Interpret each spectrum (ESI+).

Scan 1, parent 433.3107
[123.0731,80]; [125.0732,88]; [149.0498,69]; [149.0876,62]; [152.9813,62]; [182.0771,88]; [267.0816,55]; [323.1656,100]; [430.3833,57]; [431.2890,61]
Ion formula probably C28H42NaO2+. Another ion of the same compound would help confirm this. Much of the strong signal is not assigned to this ion. Eluted at 467 s.

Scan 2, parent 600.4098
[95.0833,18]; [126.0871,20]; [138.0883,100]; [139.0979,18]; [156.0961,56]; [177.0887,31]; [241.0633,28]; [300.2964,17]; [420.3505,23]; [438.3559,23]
Ion formula probably C32H58NO9+. A better scan would help confirm this. Much of the strong signal is not assigned to this ion. Eluted at 514 s.

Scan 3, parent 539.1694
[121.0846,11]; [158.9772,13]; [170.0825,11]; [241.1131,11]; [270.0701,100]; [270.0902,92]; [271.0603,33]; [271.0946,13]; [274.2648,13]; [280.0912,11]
Possibly a dimer of the ion at 270.0902. Tentative formulas, best first: C18H32N2NaO15+ 0.12. Low-mass fragments fit 121.0846 C5H13O3+. Eluted at 443 s.

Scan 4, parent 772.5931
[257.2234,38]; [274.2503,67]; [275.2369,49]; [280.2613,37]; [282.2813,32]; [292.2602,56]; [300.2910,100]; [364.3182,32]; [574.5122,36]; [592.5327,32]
Losses from the precursor: C6H12O6 to 592.5327. Eluted at 506 s.

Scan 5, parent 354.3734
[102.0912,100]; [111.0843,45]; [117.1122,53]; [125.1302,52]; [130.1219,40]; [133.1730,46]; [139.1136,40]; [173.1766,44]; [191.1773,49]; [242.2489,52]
Low-mass fragments fit 117.1122 C4H13N4+. Eluted at 552 s.

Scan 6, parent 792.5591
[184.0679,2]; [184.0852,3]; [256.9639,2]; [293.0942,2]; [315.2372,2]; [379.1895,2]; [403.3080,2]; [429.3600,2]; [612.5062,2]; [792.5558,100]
Tentatively the lipid HexCer 37:3;O4 (C43H79NO10, [M+Na]+). Another ion of the same compound would help confirm this. Eluted at 521 s.

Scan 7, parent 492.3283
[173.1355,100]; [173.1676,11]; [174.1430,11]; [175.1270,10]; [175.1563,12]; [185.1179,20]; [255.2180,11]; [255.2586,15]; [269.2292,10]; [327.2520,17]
Ion formula probably C28H46NO6+. A better scan would help confirm this. Much of the strong signal is not assigned to this ion. Eluted at 438 s.

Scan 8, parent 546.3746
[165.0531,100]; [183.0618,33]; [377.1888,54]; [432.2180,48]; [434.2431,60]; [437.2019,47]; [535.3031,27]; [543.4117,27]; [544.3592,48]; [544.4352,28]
No confident match or formula. Eluted at 494 s.

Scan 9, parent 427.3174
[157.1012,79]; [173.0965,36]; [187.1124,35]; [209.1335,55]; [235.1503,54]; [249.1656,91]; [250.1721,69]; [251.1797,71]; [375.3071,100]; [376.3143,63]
Ion formula probably C28H43O3+. A better scan would help confirm this. Eluted at 480 s.

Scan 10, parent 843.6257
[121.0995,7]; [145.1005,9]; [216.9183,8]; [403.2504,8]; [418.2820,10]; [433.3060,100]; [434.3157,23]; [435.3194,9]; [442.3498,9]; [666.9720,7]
Ion formula probably C56H84NaO4+. Another ion of the same compound would help confirm this. Eluted at 469 s.

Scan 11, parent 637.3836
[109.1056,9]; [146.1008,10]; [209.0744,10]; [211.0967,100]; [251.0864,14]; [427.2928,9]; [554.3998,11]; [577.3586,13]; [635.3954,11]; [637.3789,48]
Losses from the precursor: C2H4O2 to 577.3586. Eluted at 486 s.

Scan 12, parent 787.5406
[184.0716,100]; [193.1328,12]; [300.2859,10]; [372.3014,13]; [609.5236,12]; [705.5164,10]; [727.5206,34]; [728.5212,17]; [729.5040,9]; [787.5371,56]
Losses from the precursor: C2H4O2 to 727.5206. Eluted at 535 s.

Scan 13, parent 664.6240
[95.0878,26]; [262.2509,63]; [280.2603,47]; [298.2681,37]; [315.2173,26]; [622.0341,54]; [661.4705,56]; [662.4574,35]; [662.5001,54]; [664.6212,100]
Ion formula probably C42H82NO4+. Much of the strong signal is not assigned to this ion. Eluted at 576 s.

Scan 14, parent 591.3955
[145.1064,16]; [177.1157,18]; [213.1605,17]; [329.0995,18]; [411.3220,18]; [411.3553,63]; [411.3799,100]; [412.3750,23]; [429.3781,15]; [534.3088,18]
No annotation. Eluted at 444 s.

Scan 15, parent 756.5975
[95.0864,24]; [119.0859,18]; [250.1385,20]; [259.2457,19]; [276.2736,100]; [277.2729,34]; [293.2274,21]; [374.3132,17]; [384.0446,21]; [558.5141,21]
Main product ions: 293.2274 C22H29+, 119.0859 C9H11+, 95.0864 C7H11+. Ion formula probably C43H82NO9+. Eluted at 568 s.

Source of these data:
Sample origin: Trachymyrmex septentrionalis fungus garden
Mass spectrometer: maXis
Study design: Fungus gardens of the ant Trachymyrmex septentrionalis were extracted and profiled by LC-MS/MS for metabolomics. Samples are numbered fungus garden extracts with no explicit treatment groups, alongside methanol blanks and standard mixes.
This injection: material: fungus garden; method: C18 UHPLC, maXis Q-TOF ESI; extract: DCM:MeOH 2:1
Study: 20180213 NSF FGA metadata MassIVE
Tags: Fungus-growing Ants, Trachymyrmex septentrionalis
MassIVE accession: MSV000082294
